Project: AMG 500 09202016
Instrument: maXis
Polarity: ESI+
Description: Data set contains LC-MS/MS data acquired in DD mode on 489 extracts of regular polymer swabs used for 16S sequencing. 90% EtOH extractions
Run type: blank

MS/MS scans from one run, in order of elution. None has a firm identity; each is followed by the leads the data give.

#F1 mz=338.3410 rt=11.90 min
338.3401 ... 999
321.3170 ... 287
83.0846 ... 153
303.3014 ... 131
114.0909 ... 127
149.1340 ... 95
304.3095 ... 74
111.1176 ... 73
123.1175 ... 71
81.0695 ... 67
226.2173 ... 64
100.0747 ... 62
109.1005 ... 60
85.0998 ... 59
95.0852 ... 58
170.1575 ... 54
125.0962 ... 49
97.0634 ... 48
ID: Composition C22H44NO+; not identified further.

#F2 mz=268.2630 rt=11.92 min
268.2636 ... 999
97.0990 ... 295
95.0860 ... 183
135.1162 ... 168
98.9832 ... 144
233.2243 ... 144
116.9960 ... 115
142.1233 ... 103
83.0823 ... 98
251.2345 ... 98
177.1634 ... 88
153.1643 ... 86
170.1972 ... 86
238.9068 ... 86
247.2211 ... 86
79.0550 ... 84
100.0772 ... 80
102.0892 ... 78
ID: Ion formula probably C17H34NO+.

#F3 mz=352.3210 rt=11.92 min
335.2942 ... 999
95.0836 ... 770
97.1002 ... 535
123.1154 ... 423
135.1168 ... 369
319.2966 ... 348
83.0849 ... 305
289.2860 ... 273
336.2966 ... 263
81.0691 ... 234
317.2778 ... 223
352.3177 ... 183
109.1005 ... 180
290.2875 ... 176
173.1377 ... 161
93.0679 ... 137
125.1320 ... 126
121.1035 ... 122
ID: Composition C22H42NO2+; not identified further. This scan alone may not settle the call.

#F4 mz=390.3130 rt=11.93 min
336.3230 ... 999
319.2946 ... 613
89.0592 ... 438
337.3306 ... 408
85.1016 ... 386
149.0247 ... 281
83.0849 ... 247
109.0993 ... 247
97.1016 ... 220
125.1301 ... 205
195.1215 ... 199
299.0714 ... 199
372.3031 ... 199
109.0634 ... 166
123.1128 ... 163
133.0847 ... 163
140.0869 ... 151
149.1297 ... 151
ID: Mass differences fit H2O to 372.3031. By mass alone: 89.0592 C4H9O2+, 85.1016 C6H13+, 83.0849 C6H11+.

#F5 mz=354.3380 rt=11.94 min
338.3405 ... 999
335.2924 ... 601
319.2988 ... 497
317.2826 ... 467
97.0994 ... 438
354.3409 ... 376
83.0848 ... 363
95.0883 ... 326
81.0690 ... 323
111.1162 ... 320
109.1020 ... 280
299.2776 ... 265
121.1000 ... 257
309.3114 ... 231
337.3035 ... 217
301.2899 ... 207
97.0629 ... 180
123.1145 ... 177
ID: Peaks explained: 319.2988 C22H39O+, 121.1000 C9H13+, 111.1162 C8H15+, 109.1020 C8H13+, 83.0848 C6H11+, 81.0690 C6H9+. Ion formula probably C22H44NO2+. Some main peaks are unassigned, so the spectrum may be mixed.

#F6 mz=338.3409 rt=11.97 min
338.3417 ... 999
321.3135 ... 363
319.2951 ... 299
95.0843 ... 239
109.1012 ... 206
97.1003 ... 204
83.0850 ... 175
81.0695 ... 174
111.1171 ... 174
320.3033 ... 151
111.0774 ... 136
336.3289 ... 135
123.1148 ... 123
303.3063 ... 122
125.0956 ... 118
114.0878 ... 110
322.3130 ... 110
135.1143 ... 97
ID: Composition C22H44NO+; not identified further.

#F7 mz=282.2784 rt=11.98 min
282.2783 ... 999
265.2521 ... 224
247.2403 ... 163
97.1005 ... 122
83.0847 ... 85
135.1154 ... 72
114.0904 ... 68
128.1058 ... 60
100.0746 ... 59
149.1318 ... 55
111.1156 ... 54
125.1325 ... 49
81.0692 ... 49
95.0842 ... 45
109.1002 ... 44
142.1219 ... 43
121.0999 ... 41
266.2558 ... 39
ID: Peaks explained: 265.2521 C18H33O+, 247.2403 C18H31+, 97.1005 C7H13+, 83.0847 C6H11+. A weak lead: FA 18:1 amide, C18H35NO, [M+H]+. (p = 0.54)

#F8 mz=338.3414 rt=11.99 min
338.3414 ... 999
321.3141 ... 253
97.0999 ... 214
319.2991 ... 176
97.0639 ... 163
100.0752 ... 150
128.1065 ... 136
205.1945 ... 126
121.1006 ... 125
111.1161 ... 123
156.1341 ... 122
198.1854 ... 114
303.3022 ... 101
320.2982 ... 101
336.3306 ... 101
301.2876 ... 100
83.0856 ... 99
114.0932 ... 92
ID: Main product ions: 321.3141 C22H41O+, 100.0752 C5H10NO+, 97.0639 C6H9O+. Probably FA 22:1 amide, C22H43NO, as [M+H]+.

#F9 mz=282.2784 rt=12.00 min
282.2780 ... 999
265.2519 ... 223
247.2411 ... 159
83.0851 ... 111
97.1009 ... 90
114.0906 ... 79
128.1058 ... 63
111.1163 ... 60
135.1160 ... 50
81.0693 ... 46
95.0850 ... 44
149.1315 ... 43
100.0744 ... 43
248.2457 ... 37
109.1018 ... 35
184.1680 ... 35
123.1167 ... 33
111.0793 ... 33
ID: Fragments: 265.2519 C18H33O+, 247.2411 C18H31+, 97.1009 C7H13+, 83.0851 C6H11+. A weak lead: FA 18:1 amide, C18H35NO, [M+H]+. (p = 0.51)

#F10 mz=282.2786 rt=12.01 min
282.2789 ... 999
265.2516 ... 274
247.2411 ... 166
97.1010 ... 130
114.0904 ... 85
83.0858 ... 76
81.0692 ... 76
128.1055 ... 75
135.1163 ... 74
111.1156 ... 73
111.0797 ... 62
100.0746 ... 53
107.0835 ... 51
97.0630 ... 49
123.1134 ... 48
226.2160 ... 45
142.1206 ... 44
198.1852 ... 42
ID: Peaks explained: 265.2516 C18H33O+, 247.2411 C18H31+, 97.1010 C7H13+. A weak lead: FA 18:1 amide, C18H35NO, [M+H]+. (p = 0.52)

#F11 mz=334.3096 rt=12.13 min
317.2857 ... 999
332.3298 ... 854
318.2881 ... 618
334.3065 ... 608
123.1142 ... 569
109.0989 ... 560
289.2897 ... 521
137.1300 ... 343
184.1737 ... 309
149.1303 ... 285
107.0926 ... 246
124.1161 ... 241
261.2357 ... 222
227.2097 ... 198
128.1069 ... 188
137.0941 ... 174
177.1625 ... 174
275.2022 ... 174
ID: Not annotated.

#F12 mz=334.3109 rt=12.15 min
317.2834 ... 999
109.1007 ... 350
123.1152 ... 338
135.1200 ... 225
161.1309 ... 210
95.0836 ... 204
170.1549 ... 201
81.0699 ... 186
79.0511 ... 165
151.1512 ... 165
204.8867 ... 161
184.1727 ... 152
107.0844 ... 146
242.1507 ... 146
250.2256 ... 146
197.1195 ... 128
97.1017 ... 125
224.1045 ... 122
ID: Composition C22H40NO+; not identified further.

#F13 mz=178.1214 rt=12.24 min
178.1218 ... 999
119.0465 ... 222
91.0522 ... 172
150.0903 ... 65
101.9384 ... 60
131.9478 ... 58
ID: Composition C11H16NO+; not identified further. This scan alone may not settle the call.

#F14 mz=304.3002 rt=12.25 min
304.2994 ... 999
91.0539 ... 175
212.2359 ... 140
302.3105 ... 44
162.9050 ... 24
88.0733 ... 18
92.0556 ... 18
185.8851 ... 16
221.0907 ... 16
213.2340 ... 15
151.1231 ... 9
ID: Composition C21H38N+; not identified further. Class: Benzene and substituted derivatives. This scan alone may not settle the call. (p = 0.98)

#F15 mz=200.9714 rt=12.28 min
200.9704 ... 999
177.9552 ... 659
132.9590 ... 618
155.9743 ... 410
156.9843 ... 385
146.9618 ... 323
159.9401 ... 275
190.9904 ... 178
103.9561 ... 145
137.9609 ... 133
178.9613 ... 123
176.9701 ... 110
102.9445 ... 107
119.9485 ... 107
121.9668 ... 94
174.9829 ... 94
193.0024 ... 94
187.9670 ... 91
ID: Reads as inorganic or metal-containing ion. (p = 0.80)

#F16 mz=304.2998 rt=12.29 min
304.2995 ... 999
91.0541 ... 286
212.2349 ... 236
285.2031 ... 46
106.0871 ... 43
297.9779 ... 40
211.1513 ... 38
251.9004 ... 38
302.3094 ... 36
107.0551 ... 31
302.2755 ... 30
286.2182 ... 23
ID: Composition C21H38N+; not identified further.

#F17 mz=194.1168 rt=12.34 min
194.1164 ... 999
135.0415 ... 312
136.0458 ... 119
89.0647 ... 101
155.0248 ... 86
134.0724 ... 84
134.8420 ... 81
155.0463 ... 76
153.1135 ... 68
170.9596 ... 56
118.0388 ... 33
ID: Composition C11H16NO2+; not identified further. This scan alone may not settle the call.

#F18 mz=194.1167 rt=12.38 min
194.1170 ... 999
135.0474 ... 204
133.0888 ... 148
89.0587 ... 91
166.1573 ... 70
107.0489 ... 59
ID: Ion C11H16NO2+, likely [M+H]+ of C11H15NO2; structure open. (p = 0.71)

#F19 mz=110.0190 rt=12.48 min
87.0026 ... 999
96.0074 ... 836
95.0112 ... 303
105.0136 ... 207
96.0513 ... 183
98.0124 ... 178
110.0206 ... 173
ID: Reads as magnesium adduct ion (MgC2H7O2Na+). This scan alone may not settle the call. (p = 0.80)

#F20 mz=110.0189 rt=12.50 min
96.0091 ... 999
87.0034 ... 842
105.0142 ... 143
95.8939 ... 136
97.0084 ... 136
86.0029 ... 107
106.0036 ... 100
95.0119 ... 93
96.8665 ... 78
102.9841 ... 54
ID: Reads as magnesium adduct ion (MgC2H7O2Na+). This scan alone may not settle the call. (p = 0.80)

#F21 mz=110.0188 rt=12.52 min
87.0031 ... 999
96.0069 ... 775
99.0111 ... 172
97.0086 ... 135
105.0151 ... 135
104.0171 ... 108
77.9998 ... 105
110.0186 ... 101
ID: Reads as magnesium adduct ion (MgC2H7O2Na+). (p = 0.81)

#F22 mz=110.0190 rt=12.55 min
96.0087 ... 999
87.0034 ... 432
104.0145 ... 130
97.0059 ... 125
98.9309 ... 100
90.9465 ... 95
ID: Reads as magnesium adduct ion (MgC2H7O2Na+). This scan alone may not settle the call. (p = 0.80)

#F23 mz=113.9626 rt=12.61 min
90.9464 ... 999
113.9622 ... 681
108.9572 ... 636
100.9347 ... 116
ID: Reads as inorganic or metal-containing ion. (p = 0.80)

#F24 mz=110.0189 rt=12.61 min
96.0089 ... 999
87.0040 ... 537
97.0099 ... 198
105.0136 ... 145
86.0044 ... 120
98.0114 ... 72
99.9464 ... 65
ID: Reads as magnesium adduct ion (MgC2H7O2Na+). This scan alone may not settle the call. (p = 0.78)

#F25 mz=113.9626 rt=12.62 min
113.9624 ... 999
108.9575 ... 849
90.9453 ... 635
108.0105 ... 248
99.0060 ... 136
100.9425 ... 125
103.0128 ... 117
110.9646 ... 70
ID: Reads as iron adduct ion (FeC2H4NO+). This scan alone may not settle the call. (p = 0.82)
